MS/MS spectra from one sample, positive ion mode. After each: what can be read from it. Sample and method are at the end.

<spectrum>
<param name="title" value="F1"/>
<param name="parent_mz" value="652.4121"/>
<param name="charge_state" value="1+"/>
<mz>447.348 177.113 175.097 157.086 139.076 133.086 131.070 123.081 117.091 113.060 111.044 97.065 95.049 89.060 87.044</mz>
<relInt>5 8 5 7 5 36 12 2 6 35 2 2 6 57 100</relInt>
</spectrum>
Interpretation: Low-mass fragments fit 157.086 C8H13O3+, 133.086 C6H13O3+, 131.070 C6H11O3+, 117.091 C6H13O2+, 113.060 C6H9O2+, 95.049 C6H7O+, 89.060 C4H9O2+, 87.044 C4H7O2+. Commonly read as 133.086 (polyethylene glycol unit), 89.060 (polyethylene glycol unit), though other structures fit. No formula scored well. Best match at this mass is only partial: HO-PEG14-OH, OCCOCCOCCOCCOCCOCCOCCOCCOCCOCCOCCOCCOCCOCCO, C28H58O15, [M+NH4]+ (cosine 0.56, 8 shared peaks). It comes off at 5.4 min.

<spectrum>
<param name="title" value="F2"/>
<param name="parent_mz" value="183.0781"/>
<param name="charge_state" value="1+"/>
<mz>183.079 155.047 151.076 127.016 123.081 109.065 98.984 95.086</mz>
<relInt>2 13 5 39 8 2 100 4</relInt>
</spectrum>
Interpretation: No formula scored well. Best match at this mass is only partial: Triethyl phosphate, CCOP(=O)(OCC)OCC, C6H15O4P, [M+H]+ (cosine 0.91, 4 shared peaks). It comes off at 5.4 min.

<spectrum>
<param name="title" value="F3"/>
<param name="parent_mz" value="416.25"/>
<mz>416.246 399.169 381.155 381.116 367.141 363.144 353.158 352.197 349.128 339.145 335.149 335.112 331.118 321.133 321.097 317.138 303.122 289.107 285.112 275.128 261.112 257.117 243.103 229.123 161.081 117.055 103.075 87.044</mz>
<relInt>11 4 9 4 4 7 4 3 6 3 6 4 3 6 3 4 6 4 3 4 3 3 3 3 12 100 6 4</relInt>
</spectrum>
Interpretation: Low-mass fragments fit 161.081 C7H13O4+, 117.055 C5H9O3+, 103.075 C5H11O2+. No formula scored well. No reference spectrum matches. It comes off at 5.2 min.

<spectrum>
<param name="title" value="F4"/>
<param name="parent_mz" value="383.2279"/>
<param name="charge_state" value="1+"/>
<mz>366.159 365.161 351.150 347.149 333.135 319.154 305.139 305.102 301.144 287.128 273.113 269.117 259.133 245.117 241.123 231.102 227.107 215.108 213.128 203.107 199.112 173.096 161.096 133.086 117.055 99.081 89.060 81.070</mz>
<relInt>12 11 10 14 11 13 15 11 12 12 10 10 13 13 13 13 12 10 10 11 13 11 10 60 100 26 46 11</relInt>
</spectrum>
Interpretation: Low-mass fragments fit 133.086 C6H13O3+, 117.055 C5H9O3+, 99.081 C6H11O+, 89.060 C4H9O2+, 81.070 C6H9+. Commonly read as 133.086 (polyethylene glycol unit), 89.060 (polyethylene glycol unit), though other structures fit. No formula scored well. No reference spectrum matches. It comes off at 5.4 min.

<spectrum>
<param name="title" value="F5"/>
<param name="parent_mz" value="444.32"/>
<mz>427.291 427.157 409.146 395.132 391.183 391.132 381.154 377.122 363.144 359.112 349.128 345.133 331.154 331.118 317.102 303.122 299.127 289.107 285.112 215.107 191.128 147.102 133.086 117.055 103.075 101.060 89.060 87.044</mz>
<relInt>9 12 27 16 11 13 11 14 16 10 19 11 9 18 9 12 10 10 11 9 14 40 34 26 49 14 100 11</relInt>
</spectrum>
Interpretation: Low-mass fragments fit 147.102 C7H15O3+, 133.086 C6H13O3+, 117.055 C5H9O3+, 103.075 C5H11O2+, 101.060 C5H9O2+, 89.060 C4H9O2+, 87.044 C4H7O2+. Commonly read as 133.086 (polyethylene glycol unit), 89.060 (polyethylene glycol unit), though other structures fit. No formula scored well. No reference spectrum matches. It comes off at 5.4 min.

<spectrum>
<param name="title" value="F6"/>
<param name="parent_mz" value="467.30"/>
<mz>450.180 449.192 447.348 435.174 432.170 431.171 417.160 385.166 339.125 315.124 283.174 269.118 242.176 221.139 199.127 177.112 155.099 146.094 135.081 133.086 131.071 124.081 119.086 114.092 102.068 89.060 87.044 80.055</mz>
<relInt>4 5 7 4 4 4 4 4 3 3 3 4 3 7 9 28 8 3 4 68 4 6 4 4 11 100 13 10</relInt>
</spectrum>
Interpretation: Low-mass fragments fit 133.086 C6H13O3+, 89.060 C4H9O2+, 87.044 C4H7O2+. Commonly read as 133.086 (polyethylene glycol unit), 89.060 (polyethylene glycol unit), though other structures fit. No formula scored well. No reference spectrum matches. It comes off at 5.4 min.

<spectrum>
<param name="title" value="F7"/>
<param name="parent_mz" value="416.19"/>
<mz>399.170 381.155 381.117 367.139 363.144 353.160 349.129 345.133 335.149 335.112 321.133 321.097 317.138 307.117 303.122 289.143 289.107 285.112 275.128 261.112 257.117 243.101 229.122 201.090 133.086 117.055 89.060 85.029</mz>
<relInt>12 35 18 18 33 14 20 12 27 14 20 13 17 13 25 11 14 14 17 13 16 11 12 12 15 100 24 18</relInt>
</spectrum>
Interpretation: Low-mass fragments fit 133.086 C6H13O3+, 117.055 C5H9O3+, 89.060 C4H9O2+, 85.029 C4H5O2+. Commonly read as 89.060 (polyethylene glycol unit), though other structures fit. No formula scored well. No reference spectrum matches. It comes off at 5.2 min.

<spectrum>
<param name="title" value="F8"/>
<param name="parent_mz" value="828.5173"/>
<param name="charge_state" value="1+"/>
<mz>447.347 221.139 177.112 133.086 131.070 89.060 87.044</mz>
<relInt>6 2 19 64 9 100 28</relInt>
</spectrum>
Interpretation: Low-mass fragments fit 133.086 C6H13O3+, 131.070 C6H11O3+, 89.060 C4H9O2+, 87.044 C4H7O2+. Commonly read as 133.086 (polyethylene glycol unit), 89.060 (polyethylene glycol unit), though other structures fit. No formula scored well. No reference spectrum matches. It comes off at 5.2 min.

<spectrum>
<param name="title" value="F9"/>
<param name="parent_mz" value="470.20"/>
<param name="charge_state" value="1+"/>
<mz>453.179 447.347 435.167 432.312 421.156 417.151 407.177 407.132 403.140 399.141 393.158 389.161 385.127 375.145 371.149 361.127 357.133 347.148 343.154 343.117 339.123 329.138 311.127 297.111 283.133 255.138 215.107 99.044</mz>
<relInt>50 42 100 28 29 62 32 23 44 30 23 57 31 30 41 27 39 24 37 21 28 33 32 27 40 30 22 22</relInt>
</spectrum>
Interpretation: Low-mass fragments fit 99.044 C5H7O2+. No formula scored well. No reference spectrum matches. It comes off at 5.2 min.

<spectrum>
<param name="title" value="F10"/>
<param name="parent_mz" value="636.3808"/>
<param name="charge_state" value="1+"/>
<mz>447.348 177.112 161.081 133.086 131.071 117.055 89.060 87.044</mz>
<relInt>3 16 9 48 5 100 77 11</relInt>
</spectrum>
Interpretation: Low-mass fragments fit 161.081 C7H13O4+, 133.086 C6H13O3+, 117.055 C5H9O3+, 89.060 C4H9O2+, 87.044 C4H7O2+. Commonly read as 133.086 (polyethylene glycol unit), 89.060 (polyethylene glycol unit), though other structures fit. No formula scored well. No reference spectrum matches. It comes off at 5.3 min.

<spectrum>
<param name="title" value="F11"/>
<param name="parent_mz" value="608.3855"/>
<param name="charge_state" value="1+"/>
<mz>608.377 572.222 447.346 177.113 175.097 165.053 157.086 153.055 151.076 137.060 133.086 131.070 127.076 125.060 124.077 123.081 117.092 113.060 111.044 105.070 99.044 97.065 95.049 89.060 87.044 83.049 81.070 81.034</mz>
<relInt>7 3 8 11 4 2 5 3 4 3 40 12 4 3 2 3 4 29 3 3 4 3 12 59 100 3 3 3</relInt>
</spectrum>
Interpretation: Low-mass fragments fit 157.086 C8H13O3+, 133.086 C6H13O3+, 131.070 C6H11O3+, 113.060 C6H9O2+, 95.049 C6H7O+, 89.060 C4H9O2+, 87.044 C4H7O2+. Commonly read as 133.086 (polyethylene glycol unit), 89.060 (polyethylene glycol unit), though other structures fit. No formula scored well. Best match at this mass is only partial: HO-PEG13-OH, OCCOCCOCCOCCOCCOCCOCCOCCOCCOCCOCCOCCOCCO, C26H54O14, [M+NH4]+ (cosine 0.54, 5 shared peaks). It comes off at 5.2 min.

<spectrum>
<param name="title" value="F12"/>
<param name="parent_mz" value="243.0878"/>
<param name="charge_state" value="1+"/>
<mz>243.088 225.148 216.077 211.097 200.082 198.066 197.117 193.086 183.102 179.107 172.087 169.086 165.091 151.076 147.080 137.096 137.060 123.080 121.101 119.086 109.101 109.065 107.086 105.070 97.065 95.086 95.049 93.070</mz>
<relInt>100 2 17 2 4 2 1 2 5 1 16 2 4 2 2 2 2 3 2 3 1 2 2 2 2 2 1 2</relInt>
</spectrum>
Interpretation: Low-mass fragments fit 172.087 C10H10N3+, 137.096 C9H13O+, 123.080 C8H11O+, 121.101 C9H13+, 119.086 C9H11+, 109.101 C8H13+, 109.065 C7H9O+, 107.086 C8H11+, 105.070 C8H9+, 97.065 C6H9O+, 95.086 C7H11+, 95.049 C6H7O+, 93.070 C7H9+. No formula scored well. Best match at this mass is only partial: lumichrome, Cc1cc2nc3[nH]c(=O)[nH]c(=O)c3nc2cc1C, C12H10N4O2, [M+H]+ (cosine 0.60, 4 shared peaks). It comes off at 5.3 min.

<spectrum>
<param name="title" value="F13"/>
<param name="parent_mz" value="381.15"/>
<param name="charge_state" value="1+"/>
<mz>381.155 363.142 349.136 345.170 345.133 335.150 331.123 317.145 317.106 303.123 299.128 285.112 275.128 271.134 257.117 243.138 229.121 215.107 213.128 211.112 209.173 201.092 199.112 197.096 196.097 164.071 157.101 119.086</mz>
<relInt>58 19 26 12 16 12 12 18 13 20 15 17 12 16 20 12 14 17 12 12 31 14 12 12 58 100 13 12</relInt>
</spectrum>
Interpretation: Low-mass fragments fit 157.101 C12H13+, 119.086 C9H11+. No formula scored well. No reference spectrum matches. It comes off at 5.4 min.

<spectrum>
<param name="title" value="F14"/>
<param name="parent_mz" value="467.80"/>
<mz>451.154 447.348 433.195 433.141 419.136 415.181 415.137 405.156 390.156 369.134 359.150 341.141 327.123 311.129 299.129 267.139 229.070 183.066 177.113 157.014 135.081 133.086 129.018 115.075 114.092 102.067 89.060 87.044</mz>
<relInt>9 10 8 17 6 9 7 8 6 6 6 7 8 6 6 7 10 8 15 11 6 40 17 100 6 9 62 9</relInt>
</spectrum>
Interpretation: Low-mass fragments fit 157.014 C6H5O5+, 135.081 C9H11O+, 133.086 C6H13O3+, 129.018 C5H5O4+, 115.075 C6H11O2+, 114.092 C6H12NO+, 89.060 C4H9O2+, 87.044 C4H7O2+. Commonly read as 133.086 (polyethylene glycol unit), 89.060 (polyethylene glycol unit), though other structures fit. No formula scored well. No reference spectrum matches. It comes off at 5.4 min.

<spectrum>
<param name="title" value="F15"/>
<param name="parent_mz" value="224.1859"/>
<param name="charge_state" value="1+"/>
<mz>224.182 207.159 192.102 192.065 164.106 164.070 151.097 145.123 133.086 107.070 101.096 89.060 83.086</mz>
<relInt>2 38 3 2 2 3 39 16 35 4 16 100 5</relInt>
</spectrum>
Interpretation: Low-mass fragments fit 151.097 C6H15O4+. No formula scored well. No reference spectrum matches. It comes off at 5.3 min.

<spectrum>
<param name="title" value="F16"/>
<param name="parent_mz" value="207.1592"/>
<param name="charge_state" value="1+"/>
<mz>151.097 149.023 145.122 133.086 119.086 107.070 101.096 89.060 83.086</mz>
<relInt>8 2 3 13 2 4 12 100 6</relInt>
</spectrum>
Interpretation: Low-mass fragments fit 151.097 C6H15O4+, 133.086 C6H13O3+, 101.096 C6H13O+, 89.060 C4H9O2+. Commonly read as 89.060 (polyethylene glycol unit), though other structures fit. No formula scored well. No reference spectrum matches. It comes off at 5.3 min.

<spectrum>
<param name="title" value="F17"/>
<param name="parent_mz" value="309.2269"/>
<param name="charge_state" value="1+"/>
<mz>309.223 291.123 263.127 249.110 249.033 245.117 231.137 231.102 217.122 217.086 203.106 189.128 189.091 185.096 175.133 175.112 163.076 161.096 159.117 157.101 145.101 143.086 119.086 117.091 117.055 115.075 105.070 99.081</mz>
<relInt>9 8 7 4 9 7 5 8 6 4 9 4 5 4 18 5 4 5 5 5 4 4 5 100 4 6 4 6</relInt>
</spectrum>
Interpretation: Low-mass fragments fit 117.091 C6H13O2+, 99.081 C6H11O+. No formula scored well. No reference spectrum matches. It comes off at 5.4 min.

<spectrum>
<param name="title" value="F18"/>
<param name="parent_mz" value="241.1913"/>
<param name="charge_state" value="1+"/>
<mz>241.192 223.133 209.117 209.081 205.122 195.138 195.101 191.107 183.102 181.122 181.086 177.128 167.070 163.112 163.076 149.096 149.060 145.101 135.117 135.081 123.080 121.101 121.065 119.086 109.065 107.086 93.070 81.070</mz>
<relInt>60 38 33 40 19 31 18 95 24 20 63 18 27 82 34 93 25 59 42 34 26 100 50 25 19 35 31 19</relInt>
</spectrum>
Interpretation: Possibly a dimer of the ion at 121.101. Low-mass fragments fit 135.117 C10H15+, 123.080 C8H11O+, 121.101 C9H13+, 119.086 C9H11+, 109.065 C7H9O+, 107.086 C8H11+, 93.070 C7H9+, 81.070 C6H9+. No formula scored well. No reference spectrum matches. It comes off at 5.4 min.

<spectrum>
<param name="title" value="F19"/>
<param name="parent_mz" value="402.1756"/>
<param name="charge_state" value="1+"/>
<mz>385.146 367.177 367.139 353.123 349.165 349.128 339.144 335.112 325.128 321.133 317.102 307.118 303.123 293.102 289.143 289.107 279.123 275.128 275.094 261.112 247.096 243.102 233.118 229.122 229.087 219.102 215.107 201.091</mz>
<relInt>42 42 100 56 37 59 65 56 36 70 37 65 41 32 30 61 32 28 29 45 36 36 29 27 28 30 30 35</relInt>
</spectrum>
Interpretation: No formula scored well. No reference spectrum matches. It comes off at 5.3 min.

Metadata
Source given for the study: environmental samples
Instrument: Q Exactive
Extract: solid-phase extraction (PPL)
Setting: coral reef, Moorea
Material: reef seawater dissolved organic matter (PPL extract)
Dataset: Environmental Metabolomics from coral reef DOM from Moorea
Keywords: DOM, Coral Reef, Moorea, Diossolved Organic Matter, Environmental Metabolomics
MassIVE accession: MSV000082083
